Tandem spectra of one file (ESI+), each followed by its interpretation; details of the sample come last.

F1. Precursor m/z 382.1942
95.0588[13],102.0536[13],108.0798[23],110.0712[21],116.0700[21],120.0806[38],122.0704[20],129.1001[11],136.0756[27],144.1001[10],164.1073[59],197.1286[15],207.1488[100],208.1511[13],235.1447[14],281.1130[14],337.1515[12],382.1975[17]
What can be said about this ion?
Small ions: 116.0700 C5H10NO2+, 102.0536 C4H8NO2+. Tentative formulas, best first: C18H28N3O6+ 0.16. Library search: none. Elutes at 2.7 min.

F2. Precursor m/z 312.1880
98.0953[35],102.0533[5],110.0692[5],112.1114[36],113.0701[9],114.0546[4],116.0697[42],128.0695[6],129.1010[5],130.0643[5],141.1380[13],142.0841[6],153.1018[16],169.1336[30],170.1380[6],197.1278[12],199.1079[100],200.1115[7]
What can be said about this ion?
Small ions: 141.1380 C8H17N2+, 116.0697 C5H10NO2+, 112.1114 C7H14N+, 102.0533 C4H8NO2+, 98.0953 C6H12N+. No formula scored well. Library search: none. Elutes at 2.5 min.

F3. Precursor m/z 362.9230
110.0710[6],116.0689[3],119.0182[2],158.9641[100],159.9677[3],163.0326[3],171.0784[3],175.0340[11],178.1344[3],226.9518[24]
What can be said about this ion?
Likely inorganic or metal-containing ion. This scan alone may not settle the call. Confidence 0.73. Elutes at 1.5 min.

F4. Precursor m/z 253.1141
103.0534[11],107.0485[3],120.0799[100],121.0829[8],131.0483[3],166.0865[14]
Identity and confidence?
[M+H]+ of C12H16N2O4; a weak lead is Ser-phe, NC(CO)C(=O)NC(Cc1ccccc1)C(=O)O or something close to it. Class: Carboxylic acids and derivatives. Confidence 0.68. Elutes at 2.2 min.
Structure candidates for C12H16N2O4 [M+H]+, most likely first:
  Ser-phe, NC(CO)C(=O)NC(Cc1ccccc1)C(=O)O 68%
  other 32%
Peaks:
  103.0534: C8H7+
  166.0865: C9H12NO2+ loss of C3H5NO2

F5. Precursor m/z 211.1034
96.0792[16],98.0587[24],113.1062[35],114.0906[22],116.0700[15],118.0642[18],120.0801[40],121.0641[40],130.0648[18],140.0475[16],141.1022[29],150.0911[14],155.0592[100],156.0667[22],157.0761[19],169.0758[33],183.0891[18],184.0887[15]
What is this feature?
Small ions: 116.0700 C5H10NO2+, 113.1062 C6H13N2+. No formula scored well. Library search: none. Elutes at 2.2 min.

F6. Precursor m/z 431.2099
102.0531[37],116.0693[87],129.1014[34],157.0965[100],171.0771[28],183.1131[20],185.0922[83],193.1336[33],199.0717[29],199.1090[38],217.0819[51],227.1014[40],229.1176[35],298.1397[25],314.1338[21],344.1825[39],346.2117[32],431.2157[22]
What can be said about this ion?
Ion C18H31N4O8+, likely [M+H]+ of C18H30N4O8; structure open. This scan alone may not settle the call. Confidence 0.77. Elutes at 2.1 min.
Peaks:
  116.0693: C5H10NO2+
  129.1014: C6H13N2O+
  157.0965: C7H13N2O2+
  171.0771: C7H11N2O3+
  183.1131: C9H15N2O2+
  185.0922: C8H13N2O3+
  193.1336: C11H17N2O+
  199.0717: C8H11N2O4+
  217.0819: C8H13N2O5+
  227.1014: C10H15N2O4+
  229.1176: C10H17N2O4+
  298.1397: C13H20N3O5+
  314.1338: C13H20N3O6+
  431.2157: C18H31N4O8+ (precursor)

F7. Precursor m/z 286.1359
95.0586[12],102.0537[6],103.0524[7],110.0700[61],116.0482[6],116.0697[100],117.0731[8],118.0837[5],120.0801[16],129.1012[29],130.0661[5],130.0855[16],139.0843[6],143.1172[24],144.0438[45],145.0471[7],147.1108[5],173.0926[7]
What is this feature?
Small ions: 118.0837 C5H12NO2+, 116.0697 C5H10NO2+, 102.0537 C4H8NO2+. No formula scored well. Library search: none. Elutes at 2.5 min.

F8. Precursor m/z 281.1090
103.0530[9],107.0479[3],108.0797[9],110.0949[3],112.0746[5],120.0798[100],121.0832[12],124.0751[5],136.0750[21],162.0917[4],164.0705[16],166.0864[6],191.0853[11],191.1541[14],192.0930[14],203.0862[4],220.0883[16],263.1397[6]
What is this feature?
Best ion formula, uncertain: C13H17N2O5+. This scan alone may not settle the call. Confidence 0.73. Elutes at 2.2 min.
Structure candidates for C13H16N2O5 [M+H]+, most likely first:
  beta-aspartyl-phenylalanine, NC(CC(=O)NC(Cc1ccccc1)C(=O)O)C(=O)O 34%
  Asp-Phe, NC(CC(=O)O)C(=O)NC(Cc1ccccc1)C(=O)O 4%
  other 62%
Peaks:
  103.0530: C8H7+
  108.0797: C7H10N+
  112.0746: C6H10NO+
  124.0751: C7H10NO+
  136.0750: C8H10NO+
  162.0917: C10H12NO+
  164.0705: C9H10NO2+
  166.0864: C9H12NO2+

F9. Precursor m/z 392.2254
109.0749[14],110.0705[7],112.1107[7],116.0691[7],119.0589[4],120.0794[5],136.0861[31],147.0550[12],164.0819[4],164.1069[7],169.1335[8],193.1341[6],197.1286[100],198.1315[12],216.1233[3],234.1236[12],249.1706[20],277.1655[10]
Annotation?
Small ions: 116.0691 C5H10NO2+, 112.1107 C7H14N+. No formula scored well. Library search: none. Elutes at 2.5 min.

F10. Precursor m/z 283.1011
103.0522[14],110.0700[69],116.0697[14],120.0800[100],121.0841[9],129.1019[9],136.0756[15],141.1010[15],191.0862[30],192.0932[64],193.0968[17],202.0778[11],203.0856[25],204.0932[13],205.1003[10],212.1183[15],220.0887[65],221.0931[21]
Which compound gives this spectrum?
Ion formula C14H16N2NaO3+; adduct and structure open. Another ion of the same compound would help confirm this. Elutes at 1.7 min.

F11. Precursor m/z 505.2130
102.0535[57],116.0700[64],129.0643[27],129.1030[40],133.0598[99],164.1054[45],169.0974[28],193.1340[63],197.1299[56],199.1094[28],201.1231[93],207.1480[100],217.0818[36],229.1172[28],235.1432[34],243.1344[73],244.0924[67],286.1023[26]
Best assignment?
Best ion formula, uncertain: C20H33N4O11+. This scan alone may not settle the call. Confidence 0.69. Elutes at 2.5 min.
Peaks:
  102.0535: C4H8NO2+
  116.0700: C5H10NO2+
  129.0643: C5H9N2O2+
  129.1030: C6H13N2O+
  133.0598: C4H9N2O3+
  164.1054: C10H14NO+
  169.0974: C8H13N2O2+
  193.1340: C11H17N2O+
  197.1299: C15H17+
  199.1094: C14H15O+
  201.1231: C9H17N2O3+
  207.1480: C12H19N2O+
  217.0818: C8H13N2O5+
  229.1172: C10H17N2O4+
  235.1432: C13H19N2O2+
  244.0924: C9H14N3O5+
  286.1023: C11H16N3O6+

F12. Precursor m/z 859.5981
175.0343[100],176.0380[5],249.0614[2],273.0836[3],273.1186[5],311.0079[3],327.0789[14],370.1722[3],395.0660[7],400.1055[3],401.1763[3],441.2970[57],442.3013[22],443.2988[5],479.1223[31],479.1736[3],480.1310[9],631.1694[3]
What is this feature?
Ion formula C52H84NaO8+; adduct and structure open. This scan alone may not settle the call. Confidence 0.93. Elutes at 1.6 min.
Peaks:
  175.0343: C8H8NaO3+

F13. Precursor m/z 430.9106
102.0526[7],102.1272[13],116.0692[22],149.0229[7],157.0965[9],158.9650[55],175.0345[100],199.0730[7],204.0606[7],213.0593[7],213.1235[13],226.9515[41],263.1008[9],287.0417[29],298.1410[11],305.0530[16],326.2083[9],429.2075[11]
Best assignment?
Likely inorganic or metal-containing ion. This scan alone may not settle the call. Confidence 0.70. Elutes at 1.6 min.

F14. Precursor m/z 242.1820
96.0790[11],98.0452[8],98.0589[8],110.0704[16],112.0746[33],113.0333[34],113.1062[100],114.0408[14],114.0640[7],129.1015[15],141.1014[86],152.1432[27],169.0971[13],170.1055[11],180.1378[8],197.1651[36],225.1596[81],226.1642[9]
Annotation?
Best ion formula, uncertain: C12H24N3O2+. This scan alone may not settle the call. Confidence 0.76. Elutes at 1.6 min.
Structure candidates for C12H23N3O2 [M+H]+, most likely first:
  3-(4-aminobutyl)-6-(2-methylpropyl)piperazine-2,5-dione, CC(C)CC1NC(=O)C(CCCCN)NC1=O 18%
  3-(4-aminobutyl)-6-[(2S)-butan-2-yl]piperazine-2,5-dione, CCC(C)C1NC(=O)C(CCCCN)NC1=O (in silico) 4%
  other 78%
Peaks:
  96.0790: C6H10N+
  98.0589: C5H8NO+
  110.0704: C5H8N3+
  112.0746: C6H10NO+
  113.0333: C4H5N2O2+
  113.1062: C6H13N2+
  114.0640: C4H8N3O+
  129.1015: C6H13N2O+
  141.1014: C7H13N2O+
  152.1432: C10H18N+ loss of C2H6N2O2
  169.0971: C8H13N2O2+ loss of C4H11N
  180.1378: C11H18NO+ loss of CH6N2O
  197.1651: C11H21N2O+ loss of CH3NO
  225.1596: C12H21N2O2+ loss of NH3

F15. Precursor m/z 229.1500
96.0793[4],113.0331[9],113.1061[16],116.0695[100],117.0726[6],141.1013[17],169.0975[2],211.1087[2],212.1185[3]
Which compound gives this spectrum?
No formula scored well. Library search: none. Elutes at 1.8 min.

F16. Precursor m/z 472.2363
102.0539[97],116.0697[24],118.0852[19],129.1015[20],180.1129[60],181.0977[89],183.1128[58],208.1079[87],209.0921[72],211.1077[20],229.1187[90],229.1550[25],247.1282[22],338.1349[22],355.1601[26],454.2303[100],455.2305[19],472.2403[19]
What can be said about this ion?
Best ion formula, uncertain: C20H34N5O8+. Confidence 0.72. Elutes at 2.4 min.
Structure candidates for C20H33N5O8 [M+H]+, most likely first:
  CC(C)C(NC(=O)C(CCC(=O)O)NC(=O)C1CCCN1C(=O)C(N)CCC(N)=O)C(=O)O (in silico) 13%
  CC(C)C(NC(=O)C(CCC(=O)O)NC(=O)C(CCC(N)=O)NC(=O)C1CCCN1)C(=O)O (in silico) 3%
  other 84%
Peaks:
  102.0539: C4H8NO2+
  116.0697: C5H10NO2+
  118.0852: C5H12NO2+
  129.1015: C6H13N2O+
  180.1129: C9H14N3O+
  181.0977: C9H13N2O2+
  183.1128: C9H15N2O2+
  208.1079: C10H14N3O2+
  209.0921: C10H13N2O3+
  211.1077: C10H15N2O3+
  247.1282: C10H19N2O5+
  338.1349: C15H20N3O6+
  355.1601: C15H23N4O6+
  454.2303: C20H32N5O7+ loss of H2O
  472.2403: C20H34N5O8+ (precursor)

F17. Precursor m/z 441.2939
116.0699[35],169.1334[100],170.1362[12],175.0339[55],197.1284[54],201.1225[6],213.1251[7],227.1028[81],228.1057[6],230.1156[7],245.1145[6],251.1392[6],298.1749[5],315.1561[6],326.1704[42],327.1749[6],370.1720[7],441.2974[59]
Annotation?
Small ions: 116.0699 C5H10NO2+. No formula scored well. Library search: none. Elutes at 1.5 min.

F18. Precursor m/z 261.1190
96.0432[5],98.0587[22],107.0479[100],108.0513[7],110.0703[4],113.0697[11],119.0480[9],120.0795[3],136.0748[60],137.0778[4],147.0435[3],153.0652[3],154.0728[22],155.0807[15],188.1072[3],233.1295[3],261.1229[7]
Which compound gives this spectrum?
Likely cyclo(tyrosyl-prolyl), O=C1NC(Cc2ccc(O)cc2)C(=O)N2CCCC12 or a close isomer (C14H16N2O3, [M+H]+). Class: Carboxylic acids and derivatives. Confidence 0.87. Elutes at 1.9 min.
Structure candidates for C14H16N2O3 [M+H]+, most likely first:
  cyclo(tyrosyl-prolyl), O=C1NC(Cc2ccc(O)cc2)C(=O)N2CCCC12 87%
  O=C1NC2CCCN(C2=O)C1Cc1ccc(O)cc1 4%
  other 9%
Peaks:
  96.0432: C5H6NO+
  98.0587: C5H8NO+
  107.0479: C7H7O+
  113.0697: C5H9N2O+
  119.0480: C8H7O+
  136.0748: C8H10NO+
  155.0807: C7H11N2O2+
  261.1229: C14H17N2O3+ (precursor)

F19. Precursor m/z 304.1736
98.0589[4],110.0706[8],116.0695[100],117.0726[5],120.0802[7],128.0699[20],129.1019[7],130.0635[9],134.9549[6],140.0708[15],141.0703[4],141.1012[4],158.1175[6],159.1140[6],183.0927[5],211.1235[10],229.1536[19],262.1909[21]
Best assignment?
[M+H]+ of C15H21N5O2; a weak lead is N=C(N)NCCCC1NC(=O)C(Cc2ccccc2)NC1=O or something close to it. Class: Carboxylic acids and derivatives. This scan alone may not settle the call. Confidence 0.65. Elutes at 2.0 min.
Structure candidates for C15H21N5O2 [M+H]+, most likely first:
  N=C(N)NCCCC1NC(=O)C(Cc2ccccc2)NC1=O 65%
  other 35%
Peaks:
  110.0706: C5H8N3+
  116.0695: C5H10NO2+
  128.0699: C6H10NO2+
  129.1019: C6H13N2O+
  130.0635: C9H8N+
  140.0708: C7H10NO2+
  141.0703: C11H9+
  141.1012: C7H13N2O+
  158.1175: C8H16NO2+
  183.0927: C12H11N2+
  211.1235: C14H15N2+ loss of CH7N3O2

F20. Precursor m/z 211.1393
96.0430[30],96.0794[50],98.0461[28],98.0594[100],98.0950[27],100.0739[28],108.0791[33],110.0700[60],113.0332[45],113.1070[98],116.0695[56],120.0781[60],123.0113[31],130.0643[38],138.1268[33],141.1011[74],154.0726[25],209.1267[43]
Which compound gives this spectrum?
Small ions: 116.0695 C5H10NO2+, 113.1070 C6H13N2+, 98.0950 C6H12N+. No formula scored well. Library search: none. Elutes at 1.8 min.

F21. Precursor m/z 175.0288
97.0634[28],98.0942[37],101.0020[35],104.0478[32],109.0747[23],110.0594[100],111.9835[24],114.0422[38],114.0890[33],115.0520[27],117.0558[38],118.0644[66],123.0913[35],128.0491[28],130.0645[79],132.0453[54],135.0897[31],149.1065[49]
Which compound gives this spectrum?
No formula scored well. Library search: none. Elutes at 1.7 min.

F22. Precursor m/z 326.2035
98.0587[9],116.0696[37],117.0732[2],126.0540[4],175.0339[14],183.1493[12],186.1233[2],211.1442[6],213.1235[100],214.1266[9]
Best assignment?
[M+H]+ of C16H27N3O4; a weak lead is Ile-Pro-Pro, CCC(C)C(N)C(=O)N1CCCC1C(=O)N1CCCC1C(=O)O or something close to it. Class: Polypeptides. Confidence 0.52. Elutes at 1.7 min.
Structure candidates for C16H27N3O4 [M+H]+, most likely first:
  Ile-Pro-Pro, CCC(C)C(N)C(=O)N1CCCC1C(=O)N1CCCC1C(=O)O 38%
  Leu-Pro-Pro, CC(C)CC(N)C(=O)N1CCCC1C(=O)N1CCCC1C(=O)O 30%
  other 32%
Peaks:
  98.0587: C5H8NO+
  116.0696: C5H10NO2+
  183.1493: C10H19N2O+
  211.1442: C11H19N2O2+
  213.1235: C10H17N2O3+

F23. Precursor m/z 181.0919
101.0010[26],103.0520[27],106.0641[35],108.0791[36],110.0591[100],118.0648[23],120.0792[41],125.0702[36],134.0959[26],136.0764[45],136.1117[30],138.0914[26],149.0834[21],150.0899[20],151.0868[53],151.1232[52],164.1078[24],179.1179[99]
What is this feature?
No formula scored well. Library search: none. Elutes at 2.8 min.

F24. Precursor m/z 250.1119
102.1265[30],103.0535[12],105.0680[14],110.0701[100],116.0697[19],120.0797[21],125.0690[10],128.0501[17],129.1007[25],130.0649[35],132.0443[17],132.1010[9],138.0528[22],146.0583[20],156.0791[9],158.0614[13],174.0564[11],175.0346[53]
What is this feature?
Small ions: 116.0697 C5H10NO2+, 102.1265 C6H16N+. No formula scored well. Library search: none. Elutes at 1.7 min.

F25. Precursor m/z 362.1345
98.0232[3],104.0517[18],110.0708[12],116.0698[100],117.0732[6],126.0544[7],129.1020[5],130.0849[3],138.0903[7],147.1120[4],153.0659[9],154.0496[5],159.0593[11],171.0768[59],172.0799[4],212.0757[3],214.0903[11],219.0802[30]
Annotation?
[M+H]+ of C14H23N3O6S; a weak lead is Asp-Met-Pro, CSCCC(NC(=O)C(N)CC(=O)O)C(=O)N1CCCC1C(=O)O or something close to it. Class: Carboxylic acids and derivatives. Confidence 0.52. Elutes at 2.6 min.
Structure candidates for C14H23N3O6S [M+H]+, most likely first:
  Asp-Met-Pro, CSCCC(NC(=O)C(N)CC(=O)O)C(=O)N1CCCC1C(=O)O 41%
  Met-Asp-Pro, CSCCC(N)C(=O)NC(CC(=O)O)C(=O)N1CCCC1C(=O)O 4%
  other 55%
Peaks:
  104.0517: C4H10NS+
  110.0708: C5H8N3+
  116.0698: C5H10NO2+
  126.0544: C6H8NO2+
  129.1020: C6H13N2O+
  138.0903: C8H12NO+
  147.1120: C6H15N2O2+
  153.0659: C7H9N2O2+
  154.0496: C7H8NO3+
  159.0593: C6H11N2OS+
  171.0768: C7H11N2O3+
  214.0903: C10H16NO2S+

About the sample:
Source: Photorhabdus or Xenorhabdus
MS platform: impact
Preparation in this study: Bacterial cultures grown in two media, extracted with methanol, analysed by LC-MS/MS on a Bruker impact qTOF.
Material: bacterial culture extract
Method: Bruker impact qTOF LC-MS/MS
Extract: methanol
Title: PhotoXeno Thai screen
